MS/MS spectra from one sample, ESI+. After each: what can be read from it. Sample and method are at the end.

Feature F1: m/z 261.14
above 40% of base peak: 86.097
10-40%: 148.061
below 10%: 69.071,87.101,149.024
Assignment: Low-mass fragments fit 86.097 C5H12N+. Possible markers: 86.097 (leucine or isoleucine immonium). No confident formula. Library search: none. Observed at 12.4 min.

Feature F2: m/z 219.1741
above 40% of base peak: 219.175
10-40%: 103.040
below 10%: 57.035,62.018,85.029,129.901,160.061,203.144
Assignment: No confident formula. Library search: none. Observed at 12.5 min.

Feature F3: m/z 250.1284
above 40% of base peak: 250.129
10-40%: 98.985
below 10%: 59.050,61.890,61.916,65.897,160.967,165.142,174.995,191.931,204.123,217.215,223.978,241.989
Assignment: Likely inorganic or metal-containing ion. This scan alone may not settle the call. Observed at 12.5 min.

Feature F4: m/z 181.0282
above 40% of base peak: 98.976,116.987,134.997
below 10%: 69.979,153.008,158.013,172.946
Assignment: Reads as calcium adduct ion (CaC6H9N2O2+). Observed at 12.5 min.

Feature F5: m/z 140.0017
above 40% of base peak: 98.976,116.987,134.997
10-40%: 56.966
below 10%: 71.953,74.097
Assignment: Likely inorganic or metal-containing ion. Observed at 12.5 min.

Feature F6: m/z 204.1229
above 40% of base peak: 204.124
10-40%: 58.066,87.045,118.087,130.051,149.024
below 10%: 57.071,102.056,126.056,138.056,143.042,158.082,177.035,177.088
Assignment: Low-mass fragments fit 130.051 C5H8NO3+, 118.087 C5H12NO2+, 87.045 C4H7O2+, 57.071 C4H9+. No confident formula. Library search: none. Observed at 12.7 min.

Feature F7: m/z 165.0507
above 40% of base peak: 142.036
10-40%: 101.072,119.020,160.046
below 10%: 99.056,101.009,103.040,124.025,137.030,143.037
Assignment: Reads as magnesium adduct ion (MgC6H9N2O2+). Observed at 12.4 min.

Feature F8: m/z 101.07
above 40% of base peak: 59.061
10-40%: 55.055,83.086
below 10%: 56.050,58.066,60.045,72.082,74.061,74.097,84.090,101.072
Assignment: Low-mass fragments fit 74.061 C3H8NO+, 58.066 C3H8N+. No confident formula. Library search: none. Observed at 12.6 min.

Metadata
Source: Burkholderia_sp
Acquired on: Q Exactive
Study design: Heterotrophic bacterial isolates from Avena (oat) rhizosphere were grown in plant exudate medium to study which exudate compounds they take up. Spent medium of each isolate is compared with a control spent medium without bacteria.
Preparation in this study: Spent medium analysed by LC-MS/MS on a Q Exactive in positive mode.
Strain: URHA0054
Material: spent medium
Method: Q Exactive, positive mode, LC-MS/MS
Treatment: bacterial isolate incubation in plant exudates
Study: Avena isolates exudates uptake
